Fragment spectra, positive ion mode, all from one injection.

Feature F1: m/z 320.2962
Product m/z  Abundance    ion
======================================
320.2965     100          precursor
228.2350     94           C14H30NO+ loss of C7H8
91.0588      70
229.2378     12
92.0627      7
95.0914      3
Interpretation: C21H38NO+; most likely C21H38NO as [M]+. No structure assigned. tR 4.9 min.
Ranked candidates for C21H38NO [M]+: benzyl-(12-hydroxydodecyl)-dimethylazanium, C[N+](C)(CCCCCCCCCCCCO)Cc1ccccc1 0.46; benzyl-(2-hydroxydodecyl)-dimethylazanium, CCCCCCCCCCC(O)C[N+](C)(C)Cc1ccccc1 0.17; something else 0.37

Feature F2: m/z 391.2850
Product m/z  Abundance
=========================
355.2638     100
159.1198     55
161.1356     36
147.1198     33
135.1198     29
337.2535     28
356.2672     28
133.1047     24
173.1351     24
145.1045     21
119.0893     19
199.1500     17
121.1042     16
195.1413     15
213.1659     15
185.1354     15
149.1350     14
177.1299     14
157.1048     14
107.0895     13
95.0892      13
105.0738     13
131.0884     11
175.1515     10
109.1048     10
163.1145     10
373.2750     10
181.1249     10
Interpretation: Composition C24H39O4+; not identified further. A better scan would help confirm this. Some main peaks are unassigned, so the spectrum may be mixed. tR 5.0 min.

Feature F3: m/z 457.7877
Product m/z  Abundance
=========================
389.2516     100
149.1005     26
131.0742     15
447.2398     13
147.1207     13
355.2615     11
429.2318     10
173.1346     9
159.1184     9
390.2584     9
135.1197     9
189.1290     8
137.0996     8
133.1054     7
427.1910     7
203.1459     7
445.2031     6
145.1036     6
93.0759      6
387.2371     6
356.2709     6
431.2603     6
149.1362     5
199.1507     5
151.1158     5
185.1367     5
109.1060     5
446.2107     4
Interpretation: No confident match or formula. tR 5.0 min.

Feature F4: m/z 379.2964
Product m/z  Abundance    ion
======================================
344.2595     100          C22H34NO2+ loss of H2O + NH3
361.2861     97           C22H37N2O2+ loss of H2O
147.0836     53
245.1921     44           C17H25O+
273.1865     41
163.0784     41
175.0780     35           C11H11O2+
151.0782     29
175.1145     25           C12H15O+
161.0989     24           C11H13O+
255.1758     24
345.2629     23
203.1089     21           C13H15O2+
362.2878     20
157.1044     19
227.1815     19
135.0841     18
290.2124     18           C18H28NO2+ loss of C4H11NO
185.0987     17           C13H13O+
81.0749      17
189.0933     16           C12H13O2+
379.2968     16           precursor
129.0730     15
171.1192     13           C13H15+
199.1138     13           C14H15O+
123.1204     13
143.0885     12
109.1051     12
Interpretation: C22H39N2O3+; most likely C22H38N2O3 as [M+H]+. No structure assigned. tR 5.1 min.

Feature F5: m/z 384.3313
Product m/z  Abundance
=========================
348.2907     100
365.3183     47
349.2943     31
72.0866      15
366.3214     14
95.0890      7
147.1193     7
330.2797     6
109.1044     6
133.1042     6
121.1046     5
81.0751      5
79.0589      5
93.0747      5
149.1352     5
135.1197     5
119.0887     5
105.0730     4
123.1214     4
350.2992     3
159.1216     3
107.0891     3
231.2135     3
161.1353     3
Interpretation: C22H43N2O3+; most likely C22H42N2O3 as [M+H]+. No structure assigned. The selected precursor is its M+1 isotope peak. tR 5.1 min.

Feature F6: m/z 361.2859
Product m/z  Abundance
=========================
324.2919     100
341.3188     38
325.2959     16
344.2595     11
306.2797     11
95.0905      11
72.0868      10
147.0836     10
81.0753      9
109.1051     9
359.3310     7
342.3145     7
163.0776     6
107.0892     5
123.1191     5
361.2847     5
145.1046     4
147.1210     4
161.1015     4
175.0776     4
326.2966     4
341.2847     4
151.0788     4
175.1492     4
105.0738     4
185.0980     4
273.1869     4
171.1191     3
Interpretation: Composition C22H37N2O2+; not identified further. A better scan would help confirm this. Some main peaks are unassigned, so the spectrum may be mixed. tR 5.1 min.

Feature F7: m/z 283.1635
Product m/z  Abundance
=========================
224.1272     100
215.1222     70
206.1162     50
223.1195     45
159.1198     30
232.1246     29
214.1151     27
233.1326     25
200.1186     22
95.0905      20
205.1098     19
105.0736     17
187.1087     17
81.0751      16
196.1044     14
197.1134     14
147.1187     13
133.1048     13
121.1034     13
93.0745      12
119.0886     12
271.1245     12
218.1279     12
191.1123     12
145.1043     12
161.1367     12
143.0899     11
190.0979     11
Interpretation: No annotation. tR 5.1 min.

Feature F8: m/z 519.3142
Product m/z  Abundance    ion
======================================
519.3143     100          precursor
447.2935     58           C21H44NaO8+ loss of C3H4O2
448.2968     15
517.3501     3
449.2997     2
Interpretation: C24H48NaO10+; most likely C24H48O10 as [M+Na]+. No structure assigned. tR 5.1 min.
Ranked candidates for C24H48O10 [M+Na]+: CC(O)COC(C)COC(C)COC(C)COC(C)COC(C)COC(C)COCCC(=O)O 0.22; CC(O)COC(C)COC(C)COC(C)COC(C)COC(C)COC(C)COC(C)C(=O)O (in silico) 0.04; CCCCCCCOCCOCCOCCOCCOCCOCCOCCOCCC(=O)O 0.03; CC(CO)OCC(C)OCC(C)OCC(C)OCC(C)OCC(C)OCC(C)OCCC(=O)O (in silico) 0.03; something else 0.68

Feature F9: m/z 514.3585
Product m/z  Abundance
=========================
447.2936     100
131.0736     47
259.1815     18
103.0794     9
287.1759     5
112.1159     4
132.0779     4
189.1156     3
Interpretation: Best ion formula, uncertain: C24H52NO10+. A better scan would help confirm this. tR 5.2 min.

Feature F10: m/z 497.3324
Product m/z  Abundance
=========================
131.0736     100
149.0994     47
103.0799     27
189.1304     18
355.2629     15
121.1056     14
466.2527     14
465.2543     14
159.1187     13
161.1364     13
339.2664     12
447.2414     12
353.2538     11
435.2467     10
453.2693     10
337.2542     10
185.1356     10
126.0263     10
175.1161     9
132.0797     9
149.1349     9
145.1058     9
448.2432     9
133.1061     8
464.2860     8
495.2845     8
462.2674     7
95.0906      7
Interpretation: Best ion formula, uncertain: C24H49O10+. Another ion of the same compound would help confirm this. Some main peaks are unassigned, so the spectrum may be mixed. tR 5.2 min.

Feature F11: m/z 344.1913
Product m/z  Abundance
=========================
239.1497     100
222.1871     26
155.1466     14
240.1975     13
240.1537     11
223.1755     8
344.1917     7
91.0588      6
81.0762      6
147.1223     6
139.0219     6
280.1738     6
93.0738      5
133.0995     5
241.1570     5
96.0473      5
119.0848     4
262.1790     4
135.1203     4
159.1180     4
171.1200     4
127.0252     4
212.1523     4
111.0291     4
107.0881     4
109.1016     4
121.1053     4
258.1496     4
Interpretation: Tentative formulas, best first: C17H30NO4S+ (60% of fragment height). tR 5.2 min.

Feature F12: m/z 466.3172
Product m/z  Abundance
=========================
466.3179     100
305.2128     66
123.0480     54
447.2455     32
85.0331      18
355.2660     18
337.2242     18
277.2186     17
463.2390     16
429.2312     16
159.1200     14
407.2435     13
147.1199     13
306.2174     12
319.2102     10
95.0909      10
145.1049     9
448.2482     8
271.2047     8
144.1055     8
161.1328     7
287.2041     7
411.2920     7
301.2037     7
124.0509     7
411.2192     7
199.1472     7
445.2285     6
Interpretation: Composition C26H44NO6+; not identified further. tR 5.3 min.

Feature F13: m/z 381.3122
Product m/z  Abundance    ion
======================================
363.3017     100          C22H39N2O2+ loss of H2O
346.2749     95           C22H36NO2+ loss of H2O + NH3
151.0785     64
163.0780     62           C10H11O2+
275.2027     40
292.2295     33           C18H30NO2+ loss of C4H11NO
347.2776     30
135.0837     23
364.3059     22
175.1140     19           C12H15O+
247.2067     17           C17H27O+
147.0841     16
257.1924     15
149.0996     15
165.0937     13           C10H13O2+
344.2575     12
276.2058     11
361.2841     11
229.1971     11
72.0864      10
123.0833     10
178.0904     9
293.2308     9
131.0891     9
177.0936     9            C11H13O2+
164.0782     9
163.1154     8
191.1095     8            C12H15O2+
Interpretation: Best ion formula, uncertain: C22H41N2O3+. A better scan would help confirm this. tR 5.3 min.

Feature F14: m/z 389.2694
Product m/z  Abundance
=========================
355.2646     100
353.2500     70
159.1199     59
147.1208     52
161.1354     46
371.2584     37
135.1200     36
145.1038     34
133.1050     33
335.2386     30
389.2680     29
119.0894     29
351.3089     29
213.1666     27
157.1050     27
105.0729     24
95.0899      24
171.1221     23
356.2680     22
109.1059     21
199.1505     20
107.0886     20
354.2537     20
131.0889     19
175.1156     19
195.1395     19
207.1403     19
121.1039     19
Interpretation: Composition C24H37O4+; not identified further. A better scan would help confirm this. tR 5.3 min.

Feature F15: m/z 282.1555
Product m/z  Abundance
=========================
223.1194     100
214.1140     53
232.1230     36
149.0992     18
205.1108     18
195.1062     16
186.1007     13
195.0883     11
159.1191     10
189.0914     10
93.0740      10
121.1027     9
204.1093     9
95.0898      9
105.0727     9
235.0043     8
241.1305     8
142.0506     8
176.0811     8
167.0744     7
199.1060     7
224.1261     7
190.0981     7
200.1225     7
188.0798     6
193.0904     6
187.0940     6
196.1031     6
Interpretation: No confident match or formula. tR 5.3 min.

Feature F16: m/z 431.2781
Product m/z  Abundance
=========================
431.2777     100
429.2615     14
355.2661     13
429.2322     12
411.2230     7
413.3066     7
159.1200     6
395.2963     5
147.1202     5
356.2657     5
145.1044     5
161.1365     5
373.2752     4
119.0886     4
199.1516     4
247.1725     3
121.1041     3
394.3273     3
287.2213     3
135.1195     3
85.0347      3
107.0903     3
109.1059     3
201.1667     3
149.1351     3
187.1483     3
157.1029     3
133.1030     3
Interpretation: Composition C24H40NaO5+; not identified further. A better scan would help confirm this. tR 5.4 min.

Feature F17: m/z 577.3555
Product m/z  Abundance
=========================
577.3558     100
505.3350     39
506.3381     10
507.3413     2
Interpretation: Composition C27H54NaO11+; not identified further. Another ion of the same compound would help confirm this. tR 5.4 min.

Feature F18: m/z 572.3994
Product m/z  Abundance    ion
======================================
131.0737     100
505.3356     91
103.0790     15
189.1141     11           C9H17O4+
471.2792     9
132.0762     8
117.0940     8
175.1365     6
489.2902     6
455.3116     5
142.9429     5
180.1058     4
453.2697     4
247.1571     4
472.2798     3
Interpretation: Composition C27H58NO11+; not identified further. A better scan would help confirm this. tR 5.4 min.

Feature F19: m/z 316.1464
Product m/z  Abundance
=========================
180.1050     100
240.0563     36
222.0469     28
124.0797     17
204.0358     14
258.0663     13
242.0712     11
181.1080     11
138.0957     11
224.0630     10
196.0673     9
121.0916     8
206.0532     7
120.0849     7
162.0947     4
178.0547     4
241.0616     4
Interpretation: Reads as calcium adduct ion (CaC13H26NO5+). tR 5.5 min.

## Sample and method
Sample origin: Mus musculus
MS platform: impact
Preparation in this study: Frozen fecal pellets extracted with 50% methanol; reverse-phase C18 LC-MS on a Bruker maXis Impact QTOF, ESI positive mode.
Run details: extract: 50% methanol; treatment: uninfected control; infection phase: post; health: healthy; time: day 90 post-infection; latitude and longitude as deposited: 32.84 N, 117.26 W; material: feces; method: LC-MS C18 positive ESI, maXis Impact
